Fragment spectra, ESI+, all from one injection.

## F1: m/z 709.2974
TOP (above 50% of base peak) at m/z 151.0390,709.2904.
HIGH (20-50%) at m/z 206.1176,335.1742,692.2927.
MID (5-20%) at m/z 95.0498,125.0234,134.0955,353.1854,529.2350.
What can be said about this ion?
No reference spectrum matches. Formula candidates: C37H45N2O12+ 0.11. Mass differences fit C6H12O6 to 529.2350. Small ions: 125.0234 C6H5O3+, 95.0498 C6H7O+. Eluted at 295 s.

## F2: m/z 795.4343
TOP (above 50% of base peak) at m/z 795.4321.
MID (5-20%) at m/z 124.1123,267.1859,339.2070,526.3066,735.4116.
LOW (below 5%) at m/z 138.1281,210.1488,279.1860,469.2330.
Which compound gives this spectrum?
Fragment formulas: 735.4116 C44H55N4O6+, 526.3066 C33H40N3O3+, 339.2070 C21H27N2O2+, 267.1859 C18H23N2+. [M+H]+ of C46H58N4O8; a weak lead is Isoleurosine, CCC1CC2CN(CCc3c([nH]c4ccccc34)C(C(=O)OC)(c3cc4c(cc3OC)N(C)C3C(O)(C(=O)OC)C(OC(C)=O)C5(CC)C=CCN6CCC43C65)C2)C1 or something close to it. Class: Vinca alkaloids. Eluted at 307 s.
Ranked candidates for C46H58N4O8 [M+H]+: Isoleurosine, CCC1CC2CN(CCc3c([nH]c4ccccc34)C(C(=O)OC)(c3cc4c(cc3OC)N(C)C3C(O)(C(=O)OC)C(OC(C)=O)C5(CC)C=CCN6CCC43C65)C2)C1 0.38; CCC1=CCN2CCC34c5cc(C6(C(=O)OC)CC7CC(CC)CN(CCc8c6[nH]c6ccccc86)C7)c(OC)cc5N(C)C3C(O)(C(=O)OC)C(OC(C)=O)C1C24 0.05; CCC1CC2CN(CCc3c([nH]c4ccccc34)C(COC=O)(c3cc4c(cc3CO)N(C)C3C(O)(C(=O)OC)C(OC(C)=O)C5(CC)C=CCN6CCC43C65)C2)C1 0.03; none of these 0.54

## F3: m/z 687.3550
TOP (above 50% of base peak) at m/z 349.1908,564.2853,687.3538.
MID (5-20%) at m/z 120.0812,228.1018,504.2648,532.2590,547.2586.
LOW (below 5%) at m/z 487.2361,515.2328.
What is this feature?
Peaks explained: 564.2853 C35H38N3O4+, 547.2586 C35H35N2O4+, 349.1908 C22H25N2O2+, 228.1018 C14H14NO2+. [M+H]+ of C42H46N4O5; a weak lead is CCC12CC(C(=O)OC)=C3Nc4ccccc4C34CCN(C(c3ccc5c(c3)C36CCN7CC=CC8(CCC3(N5)C(C(=O)OC)C8)C76)C3OC31)C42 or something close to it. Eluted at 293 s.

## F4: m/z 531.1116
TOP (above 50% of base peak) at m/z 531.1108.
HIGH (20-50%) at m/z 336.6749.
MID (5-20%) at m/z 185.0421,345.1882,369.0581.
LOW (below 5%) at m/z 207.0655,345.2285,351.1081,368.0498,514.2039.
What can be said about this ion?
Ion formula C23H24NaO13+; adduct and structure open. This scan alone may not settle the call. Eluted at 289 s.

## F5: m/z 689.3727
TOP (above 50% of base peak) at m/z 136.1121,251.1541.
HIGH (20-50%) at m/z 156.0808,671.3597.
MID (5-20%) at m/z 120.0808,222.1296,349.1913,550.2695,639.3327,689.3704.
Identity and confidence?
Ion formula probably C32H58NaO14+. This ion alone may not settle the call. Much of the strong signal is not assigned to this ion. Eluted at 306 s.

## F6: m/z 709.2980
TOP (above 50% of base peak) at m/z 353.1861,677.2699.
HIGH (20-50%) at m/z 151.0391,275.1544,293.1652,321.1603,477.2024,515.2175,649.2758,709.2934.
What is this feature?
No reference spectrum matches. No formula scored well. Mass differences fit CH4O to 677.2699, C2H4O2 to 649.2758. Eluted at 305 s.

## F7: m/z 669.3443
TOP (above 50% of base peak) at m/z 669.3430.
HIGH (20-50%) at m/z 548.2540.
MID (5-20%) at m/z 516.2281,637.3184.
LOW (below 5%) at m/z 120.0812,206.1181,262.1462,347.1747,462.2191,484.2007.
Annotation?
Peaks explained: 637.3184 C41H41N4O3+, 548.2540 C34H34N3O4+, 516.2281 C33H30N3O3+, 484.2007 C32H26N3O2+, 347.1747 C22H23N2O2+, 120.0812 C8H10N+. Ion C42H45N4O4+, likely [M+H]+ of C42H44N4O4; structure open. Eluted at 293 s.
Ranked candidates for C42H44N4O4 [M+H]+: CCC12C=CCN3CCC4(C(=C(C(=O)OC)C1)Nc1ccc(C5CC67c8ccccc8NC68C=CC6(C=CCN5C67)CC8C(=O)OC)cc14)C32 (in silico) 0.16; none of these 0.84

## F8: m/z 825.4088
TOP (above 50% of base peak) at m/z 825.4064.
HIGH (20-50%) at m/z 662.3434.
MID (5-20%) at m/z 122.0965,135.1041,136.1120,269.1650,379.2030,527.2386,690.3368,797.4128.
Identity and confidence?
Ion C46H57N4O10+, likely [M+H]+ of C46H56N4O10; structure open. This scan alone may not settle the call. Eluted at 307 s.
Ranked candidates for C46H56N4O10 [M+H]+: CCC12C[N+]3([O-])CCc4c([nH]c5ccccc45)C(C(=O)OC)(c4cc5c(cc4OC)N(C)C4C(O)(C(=O)OC)C(OC(C)=O)C6(CC)C=CCN7CCC54C76)CC(C3)C1O2 0.09; CCC12C=CCN3CCC4(c5cc(C6(C(=O)OC)CC7CN(CCc8c6[nH]c6ccccc86)C(O)C6(CC)OC76)c(OC)cc5N(C)C4C(O)(C(=O)OC)C1OC(C)=O)C32 0.08; CCC12C=CCN3CCC4(c5cc(C6(C(=O)OC)CC7CN8CCC9(C6=Nc6ccccc69)C7C(O)(C(C)O)C8)c(OC)cc5N(C)C4C(O)(C(=O)OC)C1OC(C)=O)C32 (in silico) 0.04; none of these 0.79

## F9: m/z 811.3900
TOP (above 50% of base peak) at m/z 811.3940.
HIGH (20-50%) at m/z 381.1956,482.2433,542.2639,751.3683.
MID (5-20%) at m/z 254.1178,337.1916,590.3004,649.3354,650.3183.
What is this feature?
Main product ions: 751.3683 C43H51N4O8+, 649.3354 C38H49O9+, 542.2639 C32H36N3O5+, 482.2433 C30H32N3O3+, 381.1956 C26H25N2O+, 337.1916 C21H25N2O2+. Ion C45H55N4O10+, likely [M+H]+ of C45H54N4O10; structure open. Eluted at 298 s.
Ranked candidates for C45H54N4O10 [M+H]+: CCC(=O)CC1CNCCc2c([nH]c3ccccc23)C(C(=O)OC)(c2cc3c(cc2OC)N(C=O)C2C(O)(C(=O)OC)C(OC(C)=O)C4(CC)C=CCN5CCC32C54)C1 0.12; CCC12C=CCN3CCC4(c5cc(C6(C(=O)OC)CC7CN8CCC9(C6=Nc6ccccc69)C7C(O)(CO)C8)c(OC)cc5N(C)C4C(O)(C(=O)OC)C1OC(C)=O)C32 0.10; CCC(=O)CN1CCCC(C(=O)OC)(c2cc3c(cc2OC)N(C=O)C2C(O)(C(=O)OC)C(OC(C)=O)C4(CC)C=CCN5CCC32C54)c2[nH]c3ccccc3c2CC1 0.06; none of these 0.72

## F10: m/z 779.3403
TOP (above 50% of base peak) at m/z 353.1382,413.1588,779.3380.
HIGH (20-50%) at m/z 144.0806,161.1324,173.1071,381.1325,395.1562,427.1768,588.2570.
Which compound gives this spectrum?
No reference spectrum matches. No formula scored well. Small ions: 173.1071 C11H13N2+, 161.1324 C12H17+, 144.0806 C10H10N+. Eluted at 303 s.

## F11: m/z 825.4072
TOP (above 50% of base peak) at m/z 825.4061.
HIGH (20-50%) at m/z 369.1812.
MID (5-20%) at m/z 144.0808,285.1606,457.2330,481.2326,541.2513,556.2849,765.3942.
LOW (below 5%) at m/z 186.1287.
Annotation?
Fragment formulas: 481.2326 C27H33N2O6+, 457.2330 C25H33N2O6+, 369.1812 C21H25N2O4+, 285.1606 C17H21N2O2+, 186.1287 C13H16N+, 144.0808 C10H10N+. Ion C46H57N4O10+, likely [M+H]+ of C46H56N4O10; structure open. Eluted at 292 s.

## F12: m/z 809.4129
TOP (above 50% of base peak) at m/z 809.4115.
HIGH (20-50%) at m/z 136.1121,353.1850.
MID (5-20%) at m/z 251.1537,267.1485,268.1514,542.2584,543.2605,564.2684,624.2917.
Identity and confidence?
Fragments: 624.2917 C33H42N3O9+, 353.1850 C21H25N2O3+, 136.1121 C9H14N+. Ion formula probably C46H57N4O9+. Eluted at 302 s.
Ranked candidates for C46H56N4O9 [M+H]+: Leurosine, CCC12CN3CCc4c([nH]c5ccccc45)C(C(=O)OC)(c4cc5c(cc4OC)N(C)C4C(O)(C(=O)OC)C(OC(C)=O)C6(CC)C=CCN7CCC54C76)CC(C3)C1O2 0.30; Catharanthamine, CCC12CC3CN(CCc4c([nH]c5ccccc45)C(C(=O)OC)(c4cc5c(cc4OC)N(C)C4C(O)(C(=O)OC)C(OC(C)=O)C6(CC)C=CCN7CCC54C76)C3O1)C2 0.04; none of these 0.66

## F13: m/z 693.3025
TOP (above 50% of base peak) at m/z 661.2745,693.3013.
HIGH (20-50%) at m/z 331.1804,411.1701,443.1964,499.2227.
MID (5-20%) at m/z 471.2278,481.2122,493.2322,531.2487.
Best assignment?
Assigned ions: 661.2745 C36H41N2O10+, 499.2227 C30H31N2O5+, 443.1964 C27H27N2O4+. Ion formula probably C37H45N2O11+. Eluted at 297 s.
Ranked candidates for C37H46N2O12 [M+H-H2O]+: 3-Aminorifamycin S, COC1C=COC2(C)Oc3c(C)c(O)c4c(c3C2=O)C(=O)C(N)=C(NC(=O)C(C)=CC=CC(C)C(O)C(C)C(O)C(C)C(OC(C)=O)C1C)C4=O 0.31; COC1C=COC2(C)Oc3c(C)c(O)c4c(c3C2=NO)C(=O)C=C(NC(=O)C(C)=CC=CC(C)C(O)C(C)C(O)C(C)C(OC(C)=O)C1C)C4=O 0.04; none of these 0.65

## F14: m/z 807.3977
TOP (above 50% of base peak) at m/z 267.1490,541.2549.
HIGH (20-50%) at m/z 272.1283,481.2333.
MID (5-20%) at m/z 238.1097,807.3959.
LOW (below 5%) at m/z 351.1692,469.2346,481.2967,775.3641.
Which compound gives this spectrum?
Main product ions: 541.2549 C29H37N2O8+, 481.2333 C27H33N2O6+, 272.1283 C16H18NO3+, 267.1490 C17H19N2O+. Ion C46H55N4O9+, likely [M+H]+ of C46H54N4O9; structure open. Eluted at 303 s.

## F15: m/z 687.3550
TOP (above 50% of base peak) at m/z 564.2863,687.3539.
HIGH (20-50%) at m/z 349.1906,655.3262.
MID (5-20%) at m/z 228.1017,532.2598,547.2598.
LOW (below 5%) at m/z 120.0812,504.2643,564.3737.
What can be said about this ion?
Assigned ions: 655.3262 C41H43N4O4+, 564.2863 C35H38N3O4+, 547.2598 C35H35N2O4+, 349.1906 C22H25N2O2+. [M+H]+ of C42H46N4O5; a weak lead is CCC12CC(C(=O)OC)=C3Nc4ccccc4C34CCN(C(c3ccc5c(c3)C36CCN7CC=CC8(CCC3(N5)C(C(=O)OC)C8)C76)C3OC31)C42 or something close to it. Eluted at 301 s.

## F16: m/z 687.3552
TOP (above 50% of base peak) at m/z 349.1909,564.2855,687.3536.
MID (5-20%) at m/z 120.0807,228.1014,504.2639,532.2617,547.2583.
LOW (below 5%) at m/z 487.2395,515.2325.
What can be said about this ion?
Assigned ions: 564.2855 C35H38N3O4+, 547.2583 C35H35N2O4+, 349.1909 C22H25N2O2+, 228.1014 C14H14NO2+. [M+H]+ of C42H46N4O5; a weak lead is CCC12CC(C(=O)OC)=C3Nc4ccccc4C34CCN(C(c3ccc5c(c3)C36CCN7CC=CC8(CCC3(N5)C(C(=O)OC)C8)C76)C3OC31)C42 or something close to it. Eluted at 294 s.

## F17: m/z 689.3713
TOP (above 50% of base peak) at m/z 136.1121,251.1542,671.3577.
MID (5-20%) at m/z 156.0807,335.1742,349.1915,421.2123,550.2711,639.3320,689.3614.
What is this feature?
Ion formula probably C32H58NaO14+. This ion alone may not settle the call. Much of the strong signal is not assigned to this ion. Eluted at 307 s.

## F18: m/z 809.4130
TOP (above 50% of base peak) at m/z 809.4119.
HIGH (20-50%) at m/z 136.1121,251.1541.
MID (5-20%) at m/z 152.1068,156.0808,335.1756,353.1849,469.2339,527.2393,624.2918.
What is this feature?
Fragment formulas: 251.1541 C17H19N2+, 136.1121 C9H14N+. Ion C46H57N4O9+, likely [M+H]+ of C46H56N4O9; structure open. Eluted at 300 s.
Ranked candidates for C46H56N4O9 [M+H]+: Leurosine, CCC12CN3CCc4c([nH]c5ccccc45)C(C(=O)OC)(c4cc5c(cc4OC)N(C)C4C(O)(C(=O)OC)C(OC(C)=O)C6(CC)C=CCN7CCC54C76)CC(C3)C1O2 0.14; Catharanthamine, CCC12CC3CN(CCc4c([nH]c5ccccc45)C(C(=O)OC)(c4cc5c(cc4OC)N(C)C4C(O)(C(=O)OC)C(OC(C)=O)C6(CC)C=CCN7CCC54C76)C3O1)C2 0.14; CCC1=CC2CC(C(=O)OC)(c3cc4c(cc3OC)N(C)C3C(O)(C(=O)OC)C(OC(C)=O)C5(CC)C=CCN6CCC43C65)c3[nH]c4ccccc4c3CCN(C1)C2O 0.04; CCC1(O)CN2CCc3c([nH]c4ccccc34)C(C(=O)OC)(c3cc4c(cc3OC)N(C)C3C(O)(C(=O)OC)C(OC(C)=O)C5(CC)C=CCN6CCC43C65)C3C(C2)C31 0.03; none of these 0.65

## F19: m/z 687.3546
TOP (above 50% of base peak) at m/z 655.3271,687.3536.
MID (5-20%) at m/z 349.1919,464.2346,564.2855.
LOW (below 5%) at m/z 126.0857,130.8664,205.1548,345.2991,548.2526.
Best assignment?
Fragments: 655.3271 C41H43N4O4+, 564.2855 C35H38N3O4+, 464.2346 C30H30N3O2+, 349.1919 C22H25N2O2+. Ion formula probably C42H47N4O5+. Eluted at 291 s.
Ranked candidates for C42H46N4O5 [M+H]+: CCC12CC3CC4(CN5c6ccccc6C6(CCN(CC7OC71)C26)C35)C(=O)N1CCC23C(=C(C(=O)OC)CC5(CCOC45)C12)Nc1ccccc13 0.20; CCC12CC(C(=O)OC)=C3Nc4ccccc4C34CCN(C(c3ccc5c(c3)C36CCN7CC=CC8(CCC3(N5)C(C(=O)OC)C8)C76)C3OC31)C42 0.05; CCC12CC3CC45CN6c7ccccc7C7(CCN(CC8OC81)C27)C36OC4N1CCC23C(=C(C(=O)OC)CC4(CCOC54)C12)Nc1ccccc13 0.04; none of these 0.71

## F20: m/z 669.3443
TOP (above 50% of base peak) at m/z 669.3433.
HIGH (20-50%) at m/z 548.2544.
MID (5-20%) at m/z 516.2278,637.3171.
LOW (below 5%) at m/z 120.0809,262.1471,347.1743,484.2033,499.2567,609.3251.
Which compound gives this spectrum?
Main product ions: 637.3171 C41H41N4O3+, 548.2544 C34H34N3O4+, 516.2278 C33H30N3O3+, 347.1743 C22H23N2O2+. Ion C42H45N4O4+, likely [M+H]+ of C42H44N4O4; structure open. Eluted at 294 s.
Ranked candidates for C42H44N4O4 [M+H]+: CCC12C=CCN3CCC4(C(=C(C(=O)OC)C1)Nc1ccc(C5CC67c8ccccc8NC68C=CC6(C=CCN5C67)CC8C(=O)OC)cc14)C32 (in silico) 0.16; none of these 0.84

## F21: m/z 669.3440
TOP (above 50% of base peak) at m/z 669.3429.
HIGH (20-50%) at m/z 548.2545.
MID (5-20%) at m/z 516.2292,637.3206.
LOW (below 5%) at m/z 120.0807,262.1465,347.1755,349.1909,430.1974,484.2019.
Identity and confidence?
Peaks explained: 637.3206 C41H41N4O3+, 548.2545 C34H34N3O4+, 516.2292 C33H30N3O3+, 347.1755 C22H23N2O2+. Ion C42H45N4O4+, likely [M+H]+ of C42H44N4O4; structure open. Eluted at 299 s.
Ranked candidates for C42H44N4O4 [M+H]+: CCC12C=CCN3CCC4(C(=C(C(=O)OC)C1)Nc1ccc(C5CC67c8ccccc8NC68C=CC6(C=CCN5C67)CC8C(=O)OC)cc14)C32 (in silico) 0.16; none of these 0.84

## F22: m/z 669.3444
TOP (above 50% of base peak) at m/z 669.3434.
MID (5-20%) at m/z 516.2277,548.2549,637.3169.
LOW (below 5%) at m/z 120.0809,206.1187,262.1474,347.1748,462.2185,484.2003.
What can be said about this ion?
Main product ions: 637.3169 C41H41N4O3+, 548.2549 C34H34N3O4+, 516.2277 C33H30N3O3+, 347.1748 C22H23N2O2+. Ion C42H45N4O4+, likely [M+H]+ of C42H44N4O4; structure open. Eluted at 289 s.
Ranked candidates for C42H44N4O4 [M+H]+: CCC12C=CCN3CCC4(C(=C(C(=O)OC)C1)Nc1ccc(C5CC67c8ccccc8NC68C=CC6(C=CCN5C67)CC8C(=O)OC)cc14)C32 (in silico) 0.16; none of these 0.84

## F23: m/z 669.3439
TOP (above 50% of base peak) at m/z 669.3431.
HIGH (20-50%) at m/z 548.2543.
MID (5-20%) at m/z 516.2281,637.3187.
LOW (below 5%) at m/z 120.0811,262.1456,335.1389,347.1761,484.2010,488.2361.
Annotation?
Fragment formulas: 548.2543 C34H34N3O4+, 516.2281 C33H30N3O3+. Ion C42H45N4O4+, likely [M+H]+ of C42H44N4O4; structure open. Eluted at 290 s.
Ranked candidates for C42H44N4O4 [M+H]+: CCC12C=CCN3CCC4(C(=C(C(=O)OC)C1)Nc1ccc(C5CC67c8ccccc8NC68C=CC6(C=CCN5C67)CC8C(=O)OC)cc14)C32 (in silico) 0.16; none of these 0.84

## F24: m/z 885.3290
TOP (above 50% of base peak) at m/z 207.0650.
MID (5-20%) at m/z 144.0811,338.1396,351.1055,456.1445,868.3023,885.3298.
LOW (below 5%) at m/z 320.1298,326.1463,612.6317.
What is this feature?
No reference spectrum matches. No formula scored well. Mass differences fit NH3 to 868.3023. Small ions: 144.0811 C10H10N+. Eluted at 292 s.

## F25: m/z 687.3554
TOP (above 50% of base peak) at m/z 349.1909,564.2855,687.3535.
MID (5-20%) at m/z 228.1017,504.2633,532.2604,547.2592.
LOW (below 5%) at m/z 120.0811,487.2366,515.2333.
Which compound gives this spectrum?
Fragments: 564.2855 C35H38N3O4+, 547.2592 C35H35N2O4+, 532.2604 C34H34N3O3+, 504.2633 C33H34N3O2+, 349.1909 C22H25N2O2+, 228.1017 C14H14NO2+. [M+H]+ of C42H46N4O5; a weak lead is CCC12CC(C(=O)OC)=C3Nc4ccccc4C34CCN(C(c3ccc5c(c3)C36CCN7CC=CC8(CCC3(N5)C(C(=O)OC)C8)C76)C3OC31)C42 or something close to it. Eluted at 300 s.

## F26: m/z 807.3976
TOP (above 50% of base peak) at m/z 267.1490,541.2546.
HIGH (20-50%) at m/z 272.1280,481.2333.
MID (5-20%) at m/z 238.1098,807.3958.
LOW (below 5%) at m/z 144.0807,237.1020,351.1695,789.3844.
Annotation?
Fragments: 541.2546 C29H37N2O8+, 481.2333 C27H33N2O6+, 272.1280 C16H18NO3+, 267.1490 C17H19N2O+. Ion C46H55N4O9+, likely [M+H]+ of C46H54N4O9; structure open. Eluted at 302 s.

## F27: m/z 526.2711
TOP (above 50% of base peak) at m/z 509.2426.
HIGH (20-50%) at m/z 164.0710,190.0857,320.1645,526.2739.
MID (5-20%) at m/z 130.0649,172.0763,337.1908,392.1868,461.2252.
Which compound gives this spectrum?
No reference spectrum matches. Formula candidates: C32H36N3O4+ 0.35. Small ions: 130.0649 C9H8N+. Eluted at 304 s.

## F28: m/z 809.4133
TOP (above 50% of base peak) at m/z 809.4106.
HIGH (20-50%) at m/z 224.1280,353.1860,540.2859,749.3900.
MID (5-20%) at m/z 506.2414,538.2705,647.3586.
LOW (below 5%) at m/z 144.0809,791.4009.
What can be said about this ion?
Assigned ions: 540.2859 C33H38N3O4+, 224.1280 C12H18NO3+. [M+H]+ of C46H56N4O9; a weak lead is CCC1(O)CN2CCC34C(=Nc5ccccc53)C(C(=O)OC)(c3cc5c(cc3OC)N(C)C3C(O)(C(=O)OC)C(OC(C)=O)C6(CC)C=CCN7CCC53C76)CC(C2)C14 or something close to it. Eluted at 308 s.

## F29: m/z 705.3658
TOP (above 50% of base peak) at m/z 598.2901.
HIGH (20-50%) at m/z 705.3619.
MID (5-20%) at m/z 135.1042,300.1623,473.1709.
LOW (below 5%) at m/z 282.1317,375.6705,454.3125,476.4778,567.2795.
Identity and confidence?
Ion formula probably C42H49N4O6+. This ion alone may not settle the call. Eluted at 302 s.

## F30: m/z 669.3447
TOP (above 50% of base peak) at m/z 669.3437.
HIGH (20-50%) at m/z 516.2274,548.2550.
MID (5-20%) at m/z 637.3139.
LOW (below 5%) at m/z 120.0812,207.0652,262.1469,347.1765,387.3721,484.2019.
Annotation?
Fragment formulas: 548.2550 C34H34N3O4+, 516.2274 C33H30N3O3+, 484.2019 C32H26N3O2+, 347.1765 C22H23N2O2+, 207.0652 C11H11O4+, 120.0812 C8H10N+. Ion C42H45N4O4+, likely [M+H]+ of C42H44N4O4; structure open. Eluted at 296 s.
Ranked candidates for C42H44N4O4 [M+H]+: CCC12C=CCN3CCC4(C(=C(C(=O)OC)C1)Nc1ccc(C5CC67c8ccccc8NC68C=CC6(C=CCN5C67)CC8C(=O)OC)cc14)C32 (in silico) 0.16; none of these 0.84

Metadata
Organism: Catharanthus
Instrument: Orbitrap Fusion
Study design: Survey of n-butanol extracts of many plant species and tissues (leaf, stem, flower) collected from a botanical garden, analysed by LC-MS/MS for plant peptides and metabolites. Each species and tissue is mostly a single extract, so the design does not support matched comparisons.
Material: leaf
Setting: botanical garden, adult live plants
Study: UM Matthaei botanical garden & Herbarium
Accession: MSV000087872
